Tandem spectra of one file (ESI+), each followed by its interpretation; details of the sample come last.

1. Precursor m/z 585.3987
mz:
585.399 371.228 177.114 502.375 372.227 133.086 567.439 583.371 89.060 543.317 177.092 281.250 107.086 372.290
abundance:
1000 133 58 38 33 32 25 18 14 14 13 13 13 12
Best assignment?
By mass alone: 89.060 C4H9O2+. Elutes at 7.2 min.

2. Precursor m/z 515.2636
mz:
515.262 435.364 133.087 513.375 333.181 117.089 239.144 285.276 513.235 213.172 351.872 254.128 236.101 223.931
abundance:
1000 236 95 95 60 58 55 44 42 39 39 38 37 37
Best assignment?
Unknown. Elutes at 7.1 min.

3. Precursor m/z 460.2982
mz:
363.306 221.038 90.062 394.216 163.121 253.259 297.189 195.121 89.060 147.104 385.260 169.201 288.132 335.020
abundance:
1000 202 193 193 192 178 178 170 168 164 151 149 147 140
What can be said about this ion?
Ion formula probably C20H46NO8S+. A better scan would help confirm this. Elutes at 6.2 min.

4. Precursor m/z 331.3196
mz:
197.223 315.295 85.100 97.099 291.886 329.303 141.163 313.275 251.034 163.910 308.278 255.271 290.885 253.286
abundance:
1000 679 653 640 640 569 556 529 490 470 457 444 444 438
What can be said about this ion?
By mass alone: 141.163 C10H21+, 85.100 C6H13+. Elutes at 8.1 min.

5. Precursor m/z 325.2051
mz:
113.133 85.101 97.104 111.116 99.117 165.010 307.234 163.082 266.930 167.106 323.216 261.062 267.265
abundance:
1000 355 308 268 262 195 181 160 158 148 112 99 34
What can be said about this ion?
By mass alone: 113.133 C8H17+, 111.116 C8H15+, 99.117 C7H15+, 85.101 C6H13+. Elutes at 6.0 min.

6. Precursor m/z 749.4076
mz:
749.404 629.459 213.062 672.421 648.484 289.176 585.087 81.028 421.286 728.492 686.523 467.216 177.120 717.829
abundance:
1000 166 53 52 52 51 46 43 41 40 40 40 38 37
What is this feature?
Not annotated. Elutes at 7.6 min.

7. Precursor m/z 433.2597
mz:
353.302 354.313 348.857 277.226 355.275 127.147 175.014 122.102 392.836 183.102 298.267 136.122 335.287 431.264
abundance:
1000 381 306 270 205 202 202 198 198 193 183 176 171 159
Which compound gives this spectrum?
Precursor loses SO3 to 353.302. By mass alone: 127.147 C9H19+. Elutes at 7.5 min.

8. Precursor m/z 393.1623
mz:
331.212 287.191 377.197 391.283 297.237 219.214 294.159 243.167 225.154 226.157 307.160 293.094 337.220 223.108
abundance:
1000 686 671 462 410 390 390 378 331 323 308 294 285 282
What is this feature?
Precursor loses C3H2O3 to 307.160. Elutes at 6.0 min.

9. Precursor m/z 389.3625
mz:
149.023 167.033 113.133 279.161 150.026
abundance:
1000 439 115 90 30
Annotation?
Ion formula probably C23H49O4+. Elutes at 8.4 min.

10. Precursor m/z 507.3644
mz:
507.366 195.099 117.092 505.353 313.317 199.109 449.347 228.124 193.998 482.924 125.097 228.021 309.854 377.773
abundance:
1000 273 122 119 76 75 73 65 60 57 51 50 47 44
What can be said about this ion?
Candidate ion formulas, none certain: C25H51N2O8+ 0.09. Elutes at 8.2 min.

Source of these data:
Species: Homo sapiens
Mass spectrometer: maXis
Preparation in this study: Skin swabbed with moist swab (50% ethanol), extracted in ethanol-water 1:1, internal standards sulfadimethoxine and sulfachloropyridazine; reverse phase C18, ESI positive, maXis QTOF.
This injection: material: facial skin swab; clinical group: healthy; method: C18 reverse phase, ESI positive, maXis; extract: ethanol-water 1:1
Study: Shiseido skin samples
Keywords: skin, beauty products
